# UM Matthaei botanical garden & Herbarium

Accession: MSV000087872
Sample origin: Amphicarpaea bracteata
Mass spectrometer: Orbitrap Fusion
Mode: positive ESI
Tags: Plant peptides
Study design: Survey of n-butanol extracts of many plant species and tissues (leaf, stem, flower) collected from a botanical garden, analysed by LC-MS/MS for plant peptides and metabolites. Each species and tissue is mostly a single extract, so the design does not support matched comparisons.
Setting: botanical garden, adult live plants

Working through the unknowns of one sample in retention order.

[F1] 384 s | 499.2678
strong (>30%): 309.242 [C19H33O3+] 327.253 [C19H35O4+]
medium (5-30%): 69.071 [C5H9+] 81.070 [C6H9+] 83.086 [C6H11+] 95.086 [C7H11+] 119.086 [C9H11+] 155.010 [C3H8O5P+] 217.195 [C16H25+] 235.206 [C16H27O+]
-> Tentatively the lipid LPG 16:1;O (C22H43O10P, [M+H]+).

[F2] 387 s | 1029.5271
strong (>30%): 423.363 [C30H47O+]
medium (5-30%): 85.029 [C4H5O2+] 109.102 [C8H13+] 129.055 [C6H9O3+] 141.018 [C6H5O4+] 191.180 [C14H23+] 203.179 [C15H23+] 217.196 [C16H25+] 405.349 [C30H45+] 581.383 [C36H53O6+]
-> [M+H]+ of C51H80O21; probably Pisumsaponin I, CC1OC(OC2C(OC3C(OC4CCC5(C)C(CCC6(C)C5CC=C5C7CC(C)(C)CC(OC(=O)CC(=O)O)C7(C)CCC56C)C4(C)CO)OC(C(=O)O)C(O)C3O)OC(CO)C(O)C2O)C(O)C(O)C1O or a near isomer. Likely class: Prenol lipids.
Chance of each structure for C51H80O21 [M+H]+: Pisumsaponin I, CC1OC(OC2C(OC3C(OC4CCC5(C)C(CCC6(C)C5CC=C5C7CC(C)(C)CC(OC(=O)CC(=O)O)C7(C)CCC56C)C4(C)CO)OC(C(=O)O)C(O)C3O)OC(CO)C(O)C2O)C(O)C(O)C1O 0.08; 3-(4'O-Malonyl)Rha(1-2)Gal(1-2)GluA-Soyasaponenol B( NMR), CC1OC(OC2C(OC3C(OC4CCC5(C)C(CCC6(C)C5CC=C5C7CC(C)(C)CC(O)C7(C)CCC56C)C4(C)CO)OC(C(=O)O)C(O)C3O)OC(CO)C(O)C2O)C(O)C(O)C1OC(=O)CC(=O)O 0.06; not listed 0.86

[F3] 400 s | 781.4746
strong (>30%): 85.029 [C4H5O2+] 111.044 [C6H7O2+] 141.018 [C6H5O4+] 203.179 [C15H23+] 423.362 [C30H47O+] 441.373 [C30H49O2+]
medium (5-30%): 83.050 [C5H7O+] 129.055 [C6H9O3+] 159.029 [C6H7O5+] 305.087 [C12H17O9+]
-> C42H69O13+; most likely C42H68O13 as [M+H]+. No structure assigned.

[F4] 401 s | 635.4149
strong (>30%): 109.102 [C8H13+] 141.018 [C6H5O4+] 203.179 [C15H23+] 423.362 [C30H47O+] 441.374 [C30H49O2+]
medium (5-30%): 95.086 [C7H11+] 189.164 [C14H21+] 201.164 [C15H21+] 215.179 [C16H23+] 217.195 [C16H25+]
-> C36H59O9+; most likely C36H58O9 as [M+H]+. No structure assigned.
Chance of each structure for C36H58O9 [M+H]+: soyasapogenol B 3-O-beta-glucuronide, CC1(C)CC(O)C2(C)CCC3(C)C(=CCC4C5(C)CCC(OC6OC(C(=O)O)C(O)C(O)C6O)C(C)(CO)C5CCC43C)C2C1 0.17; not listed 0.83

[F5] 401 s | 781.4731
strong (>30%): 85.029 [C4H5O2+] 111.044 [C6H7O2+] 129.055 [C6H9O3+] 141.018 [C6H5O4+] 203.180 [C15H23+] 423.362 [C30H47O+] 441.373 [C30H49O2+]
medium (5-30%): 83.050 [C5H7O+] 159.029 [C6H7O5+] 305.086 [C12H17O9+]
-> C42H69O13+; most likely C42H68O13 as [M+H]+. No structure assigned.

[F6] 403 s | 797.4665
strong (>30%): 141.018 [C6H5O4+] 203.179 [C15H23+] 423.362 [C30H47O+] 441.373 [C30H49O2+]
medium (5-30%): 109.101 [C8H13+] 145.050 [C6H9O4+] 159.029 [C6H7O5+] 163.060 [C6H11O5+] 217.195 [C16H25+] 405.352 [C30H45+]
-> Tentatively Soyasaponin III, CC1(C)CC(O)C2(C)CCC3(C)C(=CCC4C5(C)CCC(OC6OC(C(=O)O)C(O)C(O)C6OC6OC(CO)C(O)C(O)C6O)C(C)(CO)C5CCC43C)C2C1 or a related isomer (C42H68O14, [M+H]+).
Chance of each structure for C42H68O14 [M+H]+: Soyasaponin III, CC1(C)CC(O)C2(C)CCC3(C)C(=CCC4C5(C)CCC(OC6OC(C(=O)O)C(O)C(O)C6OC6OC(CO)C(O)C(O)C6O)C(C)(CO)C5CCC43C)C2C1 0.29; not listed 0.71

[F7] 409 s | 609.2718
strong (>30%): 609.270 [C35H37N4O6+ (precursor)]
medium (5-30%): 336.657 336.695 531.240 [C33H31N4O3+] 550.258 559.234 [C34H31N4O4+] 591.258 [C35H35N4O5+]
weak (<5%): 336.766 479.551 515.244
-> Ion formula probably C35H37N4O6+.

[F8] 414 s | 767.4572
strong (>30%): 141.018 [C6H5O4+] 203.179 [C15H23+] 423.362 [C30H47O+] 441.373 [C30H49O2+]
medium (5-30%): 109.102 [C8H13+] 189.164 [C14H21+] 217.195 [C16H25+] 221.189 [C15H25O+] 247.206 [C17H27O+] 405.351 [C30H45+]
-> [M+H]+ of C41H66O13; probably Soyasaponin IV, CC1(C)CC(O)C2(C)CCC3(C)C(=CCC4C5(C)CCC(OC6OC(C(=O)O)C(O)C(O)C6OC6OCC(O)C(O)C6O)C(C)(CO)C5CCC43C)C2C1 or a near isomer.
Chance of each structure for C41H66O13 [M+H]+: Soyasaponin IV, CC1(C)CC(O)C2(C)CCC3(C)C(=CCC4C5(C)CCC(OC6OC(C(=O)O)C(O)C(O)C6OC6OCC(O)C(O)C6O)C(C)(CO)C5CCC43C)C2C1 0.30; CC1(C)CC(O)C2(C)CCC3(C)C(=CCC4C5(C)CCC(OC6OC(C(=O)O)C(O)C(O)C6OC6OC(CO)C(O)C6O)C(C)(CO)C5CCC43C)C2C1 0.05; not listed 0.65

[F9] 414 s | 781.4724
strong (>30%): 85.029 [C4H5O2+] 141.018 [C6H5O4+] 423.362 [C30H47O+] 441.372 [C30H49O2+]
medium (5-30%): 111.044 [C6H7O2+] 129.055 [C6H9O3+] 147.065 [C6H11O4+] 203.180 [C15H23+] 217.195 [C16H25+] 305.086 [C12H17O9+]
-> C42H69O13+; most likely C42H68O13 as [M+H]+. No structure assigned.

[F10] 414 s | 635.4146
strong (>30%): 141.018 [C6H5O4+] 203.179 [C15H23+] 423.362 [C30H47O+] 441.373 [C30H49O2+]
medium (5-30%): 109.101 [C8H13+] 159.029 [C6H7O5+] 177.164 [C13H21+] 189.164 [C14H21+] 217.195 [C16H25+] 247.205 [C17H27O+]
-> C36H59O9+; most likely C36H58O9 as [M+H]+. No structure assigned.
Chance of each structure for C36H58O9 [M+H]+: soyasapogenol B 3-O-beta-glucuronide, CC1(C)CC(O)C2(C)CCC3(C)C(=CCC4C5(C)CCC(OC6OC(C(=O)O)C(O)C(O)C6O)C(C)(CO)C5CCC43C)C2C1 0.17; not listed 0.83

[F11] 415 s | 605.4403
strong (>30%): 71.050 [C4H7O+] 85.029 [C4H5O2+] 129.055 [C6H9O3+] 203.180 [C15H23+] 423.362 [C30H47O+] 441.373 [C30H49O2+]
medium (5-30%): 109.101 [C8H13+] 163.148 [C12H19+] 221.191 [C15H25O+] 233.190 [C16H25O+]
-> C36H61O7+; most likely C36H60O7 as [M+H]+. No structure assigned.

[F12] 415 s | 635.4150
strong (>30%): 141.018 [C6H5O4+] 203.179 [C15H23+] 423.362 [C30H47O+] 441.373 [C30H49O2+]
medium (5-30%): 95.086 [C7H11+] 109.101 [C8H13+] 177.164 [C13H21+] 189.163 [C14H21+] 217.195 [C16H25+] 247.206 [C17H27O+]
-> C36H59O9+; most likely C36H58O9 as [M+H]+. No structure assigned.
Chance of each structure for C36H58O9 [M+H]+: soyasapogenol B 3-O-beta-glucuronide, CC1(C)CC(O)C2(C)CCC3(C)C(=CCC4C5(C)CCC(OC6OC(C(=O)O)C(O)C(O)C6O)C(C)(CO)C5CCC43C)C2C1 0.17; not listed 0.83

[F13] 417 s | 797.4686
strong (>30%): 141.018 [C6H5O4+] 203.179 [C15H23+] 423.362 [C30H47O+] 441.373 [C30H49O2+]
medium (5-30%): 109.101 [C8H13+] 159.029 [C6H7O5+] 163.060 [C6H11O5+] 189.164 [C14H21+] 217.196 [C16H25+] 221.190 [C15H25O+]
-> Tentatively Soyasaponin III, CC1(C)CC(O)C2(C)CCC3(C)C(=CCC4C5(C)CCC(OC6OC(C(=O)O)C(O)C(O)C6OC6OC(CO)C(O)C(O)C6O)C(C)(CO)C5CCC43C)C2C1 or a related isomer (C42H68O14, [M+H]+).
Chance of each structure for C42H68O14 [M+H]+: Soyasaponin III, CC1(C)CC(O)C2(C)CCC3(C)C(=CCC4C5(C)CCC(OC6OC(C(=O)O)C(O)C(O)C6OC6OC(CO)C(O)C(O)C6O)C(C)(CO)C5CCC43C)C2C1 0.29; not listed 0.71

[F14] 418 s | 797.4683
strong (>30%): 141.018 [C6H5O4+] 203.179 [C15H23+] 423.362 [C30H47O+] 441.373 [C30H49O2+]
medium (5-30%): 109.102 [C8H13+] 145.050 [C6H9O4+] 159.029 [C6H7O5+] 163.060 [C6H11O5+] 217.195 [C16H25+] 405.352 [C30H45+]
-> Tentatively Soyasaponin III, CC1(C)CC(O)C2(C)CCC3(C)C(=CCC4C5(C)CCC(OC6OC(C(=O)O)C(O)C(O)C6OC6OC(CO)C(O)C(O)C6O)C(C)(CO)C5CCC43C)C2C1 or a related isomer (C42H68O14, [M+H]+).
Chance of each structure for C42H68O14 [M+H]+: Soyasaponin III, CC1(C)CC(O)C2(C)CCC3(C)C(=CCC4C5(C)CCC(OC6OC(C(=O)O)C(O)C(O)C6OC6OC(CO)C(O)C(O)C6O)C(C)(CO)C5CCC43C)C2C1 0.29; not listed 0.71

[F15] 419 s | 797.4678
strong (>30%): 141.018 [C6H5O4+] 423.362 [C30H47O+] 441.373 [C30H49O2+]
medium (5-30%): 109.101 [C8H13+] 145.050 [C6H9O4+] 159.029 [C6H7O5+] 163.060 [C6H11O5+] 203.179 [C15H23+] 217.195 [C16H25+] 405.351 [C30H45+]
-> Tentatively Soyasaponin III, CC1(C)CC(O)C2(C)CCC3(C)C(=CCC4C5(C)CCC(OC6OC(C(=O)O)C(O)C(O)C6OC6OC(CO)C(O)C(O)C6O)C(C)(CO)C5CCC43C)C2C1 or a related isomer (C42H68O14, [M+H]+).
Chance of each structure for C42H68O14 [M+H]+: Soyasaponin III, CC1(C)CC(O)C2(C)CCC3(C)C(=CCC4C5(C)CCC(OC6OC(C(=O)O)C(O)C(O)C6OC6OC(CO)C(O)C(O)C6O)C(C)(CO)C5CCC43C)C2C1 0.29; not listed 0.71

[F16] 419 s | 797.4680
strong (>30%): 141.018 [C6H5O4+] 163.060 [C6H11O5+] 203.179 [C15H23+] 423.362 [C30H47O+] 441.373 [C30H49O2+]
medium (5-30%): 109.102 [C8H13+] 145.049 [C6H9O4+] 159.029 [C6H7O5+] 217.195 [C16H25+] 405.352 [C30H45+]
-> Tentatively Soyasaponin III, CC1(C)CC(O)C2(C)CCC3(C)C(=CCC4C5(C)CCC(OC6OC(C(=O)O)C(O)C(O)C6OC6OC(CO)C(O)C(O)C6O)C(C)(CO)C5CCC43C)C2C1 or a related isomer (C42H68O14, [M+H]+).
Chance of each structure for C42H68O14 [M+H]+: Soyasaponin III, CC1(C)CC(O)C2(C)CCC3(C)C(=CCC4C5(C)CCC(OC6OC(C(=O)O)C(O)C(O)C6OC6OC(CO)C(O)C(O)C6O)C(C)(CO)C5CCC43C)C2C1 0.29; not listed 0.71

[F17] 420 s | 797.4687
strong (>30%): 141.018 [C6H5O4+] 423.362 [C30H47O+] 441.373 [C30H49O2+]
medium (5-30%): 109.101 [C8H13+] 163.060 [C6H11O5+] 177.164 [C13H21+] 203.179 [C15H23+] 217.195 [C16H25+] 221.190 [C15H25O+] 405.352 [C30H45+]
-> Tentatively Soyasaponin III, CC1(C)CC(O)C2(C)CCC3(C)C(=CCC4C5(C)CCC(OC6OC(C(=O)O)C(O)C(O)C6OC6OC(CO)C(O)C(O)C6O)C(C)(CO)C5CCC43C)C2C1 or a related isomer (C42H68O14, [M+H]+).
Chance of each structure for C42H68O14 [M+H]+: Soyasaponin III, CC1(C)CC(O)C2(C)CCC3(C)C(=CCC4C5(C)CCC(OC6OC(C(=O)O)C(O)C(O)C6OC6OC(CO)C(O)C(O)C6O)C(C)(CO)C5CCC43C)C2C1 0.29; not listed 0.71

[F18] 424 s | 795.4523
strong (>30%): 141.018 [C6H5O4+] 421.346 [C30H45O+] 439.357 [C30H47O2+]
medium (5-30%): 127.039 [C6H7O3+] 149.132 [C11H17+] 163.060 [C6H11O5+] 201.164 [C15H21+] 215.181 [C16H23+] 219.174 [C15H23O+] 245.190 [C17H25O+]
-> C42H67O14+; most likely C42H66O14 as [M+H]+. No structure assigned.
Chance of each structure for C42H66O14 [M+H]+: CC1(C)CC(=O)C2(C)CCC3(C)C(=CCC4C5(C)CCC(OC6OC(C(=O)O)C(O)C(O)C6OC6OC(CO)C(O)C(O)C6O)C(C)(CO)C5CCC43C)C2C1 0.11; not listed 0.89

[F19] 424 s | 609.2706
strong (>30%): 609.270 [C35H37N4O6+ (precursor)]
medium (5-30%): 336.651 336.687 515.244 531.240 [C33H31N4O3+] 559.225 563.268 [C34H35N4O4+] 591.260 [C35H35N4O5+]
weak (<5%): 266.877 550.247 [C34H34N2O5+•]
-> Ion formula probably C35H37N4O6+.

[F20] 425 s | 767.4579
strong (>30%): 141.018 [C6H5O4+] 203.179 [C15H23+] 423.362 [C30H47O+] 441.373 [C30H49O2+]
medium (5-30%): 109.101 [C8H13+] 177.164 [C13H21+] 201.164 [C15H21+] 217.194 [C16H25+] 221.191 [C15H25O+] 247.206 [C17H27O+]
-> [M+H]+ of C41H66O13; probably Soyasaponin IV, CC1(C)CC(O)C2(C)CCC3(C)C(=CCC4C5(C)CCC(OC6OC(C(=O)O)C(O)C(O)C6OC6OCC(O)C(O)C6O)C(C)(CO)C5CCC43C)C2C1 or a near isomer.
Chance of each structure for C41H66O13 [M+H]+: Soyasaponin IV, CC1(C)CC(O)C2(C)CCC3(C)C(=CCC4C5(C)CCC(OC6OC(C(=O)O)C(O)C(O)C6OC6OCC(O)C(O)C6O)C(C)(CO)C5CCC43C)C2C1 0.30; CC1(C)CC(O)C2(C)CCC3(C)C(=CCC4C5(C)CCC(OC6OC(C(=O)O)C(O)C(O)C6OC6OC(CO)C(O)C6O)C(C)(CO)C5CCC43C)C2C1 0.05; not listed 0.65

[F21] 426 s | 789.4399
strong (>30%): 331.064 [C11H16NaO10+] 789.440 [C41H66NaO13+ (precursor)]
medium (5-30%): 184.074 [C9H12O4+•] 313.053 [C11H14NaO9+] 481.372 [C25H53O8+]
weak (<5%): 58.014 64.908 88.060 94.022 211.029
-> Tentatively Soyasaponin IV, CC1(C)CC(O)C2(C)CCC3(C)C(=CCC4C5(C)CCC(OC6OC(C(=O)O)C(O)C(O)C6OC6OCC(O)C(O)C6O)C(C)(CO)C5CCC43C)C2C1 or a related isomer (C41H66O13, [M+Na]+). This scan alone may not settle the call.
Chance of each structure for C41H66O13 [M+Na]+: Soyasaponin IV, CC1(C)CC(O)C2(C)CCC3(C)C(=CCC4C5(C)CCC(OC6OC(C(=O)O)C(O)C(O)C6OC6OCC(O)C(O)C6O)C(C)(CO)C5CCC43C)C2C1 0.17; not listed 0.83

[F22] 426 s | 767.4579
strong (>30%): 141.018 [C6H5O4+] 203.179 [C15H23+] 423.362 [C30H47O+] 441.372 [C30H49O2+]
medium (5-30%): 109.101 [C8H13+] 159.029 [C6H7O5+] 217.195 [C16H25+] 221.190 [C15H25O+] 233.190 [C16H25O+] 247.205 [C17H27O+]
-> [M+H]+ of C41H66O13; probably Soyasaponin IV, CC1(C)CC(O)C2(C)CCC3(C)C(=CCC4C5(C)CCC(OC6OC(C(=O)O)C(O)C(O)C6OC6OCC(O)C(O)C6O)C(C)(CO)C5CCC43C)C2C1 or a near isomer.
Chance of each structure for C41H66O13 [M+H]+: Soyasaponin IV, CC1(C)CC(O)C2(C)CCC3(C)C(=CCC4C5(C)CCC(OC6OC(C(=O)O)C(O)C(O)C6OC6OCC(O)C(O)C6O)C(C)(CO)C5CCC43C)C2C1 0.30; CC1(C)CC(O)C2(C)CCC3(C)C(=CCC4C5(C)CCC(OC6OC(C(=O)O)C(O)C(O)C6OC6OC(CO)C(O)C6O)C(C)(CO)C5CCC43C)C2C1 0.05; not listed 0.65

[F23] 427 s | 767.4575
strong (>30%): 141.018 [C6H5O4+] 423.362 [C30H47O+] 441.373 [C30H49O2+]
medium (5-30%): 95.086 [C7H11+] 109.102 [C8H13+] 203.180 [C15H23+] 217.195 [C16H25+] 221.190 [C15H25O+] 247.206 [C17H27O+] 405.352 [C30H45+]
-> [M+H]+ of C41H66O13; probably Soyasaponin IV, CC1(C)CC(O)C2(C)CCC3(C)C(=CCC4C5(C)CCC(OC6OC(C(=O)O)C(O)C(O)C6OC6OCC(O)C(O)C6O)C(C)(CO)C5CCC43C)C2C1 or a near isomer.
Chance of each structure for C41H66O13 [M+H]+: Soyasaponin IV, CC1(C)CC(O)C2(C)CCC3(C)C(=CCC4C5(C)CCC(OC6OC(C(=O)O)C(O)C(O)C6OC6OCC(O)C(O)C6O)C(C)(CO)C5CCC43C)C2C1 0.30; CC1(C)CC(O)C2(C)CCC3(C)C(=CCC4C5(C)CCC(OC6OC(C(=O)O)C(O)C(O)C6OC6OC(CO)C(O)C6O)C(C)(CO)C5CCC43C)C2C1 0.05; not listed 0.65

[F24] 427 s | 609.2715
strong (>30%): 609.271 [C35H37N4O6+ (precursor)]
medium (5-30%): 336.673 531.236 559.237 [C34H31N4O4+] 577.247 [C34H33N4O5+] 591.263 [C35H35N4O5+]
weak (<5%): 90.029 258.833 290.801 590.306
-> Ion formula probably C35H37N4O6+. This scan alone may not settle the call.

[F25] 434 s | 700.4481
strong (>30%): 341.305 [C21H41O3+]
medium (5-30%): 85.029 [C4H5O2+] 91.040 [C3H7O3+] 145.049 [C6H9O4+] 163.060 [C6H11O5+] 267.268 [C18H35O+] 336.695 341.346 359.316 [C21H43O4+]
weak (<5%): 382.460
-> Ion formula probably C33H66NO14+.

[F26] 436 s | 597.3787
strong (>30%): 337.273 [C21H37O3+]
medium (5-30%): 81.071 [C6H9+] 95.086 [C7H11+] 121.101 [C9H13+] 135.117 [C10H15+] 149.132 [C11H17+] 155.011 263.237 [C18H31O+] 421.346 [C30H45O+] 597.381 [C36H53O7+ (precursor)]
-> Composition C36H53O7+; not identified further. This scan alone may not settle the call.

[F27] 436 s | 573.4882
strong (>30%): 573.488 [C37H65O4+ (precursor)]
medium (5-30%): 81.070 [C6H9+] 93.070 [C7H9+] 95.086 [C7H11+] 109.101 [C8H13+] 121.101 [C9H13+] 239.236 [C16H31O+] 261.221 [C18H29O+] 313.273 [C19H37O3+] 317.248 [C21H33O2+]
-> Ion formula probably C37H65O4+.

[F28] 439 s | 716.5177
strong (>30%): 536.504 [C34H66NO3+] 575.503 [C37H67O4+]
medium (5-30%): 57.071 [C4H9+] 81.071 [C6H9+] 83.086 [C6H11+] 95.086 [C7H11+] 109.102 [C8H13+] 123.117 [C9H15+] 282.280 [C18H36NO+] 554.513 [C34H68NO4+]
-> C39H75NO8P+; most likely C39H74NO8P as [M+H]+. No structure assigned.

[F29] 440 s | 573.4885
strong (>30%): 573.488 [C37H65O4+ (precursor)]
medium (5-30%): 81.070 [C6H9+] 93.070 [C7H9+] 95.086 [C7H11+] 107.086 [C8H11+] 109.101 [C8H13+] 121.101 [C9H13+] 261.221 [C18H29O+] 313.274 [C19H37O3+] 317.247 [C21H33O2+]
-> Ion formula probably C37H65O4+.

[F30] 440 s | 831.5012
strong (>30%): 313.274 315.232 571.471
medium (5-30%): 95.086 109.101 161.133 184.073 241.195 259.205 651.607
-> Fragments with one fitting formula: 161.133 C12H17+, 109.101 C8H13+, 95.086 C7H11+.
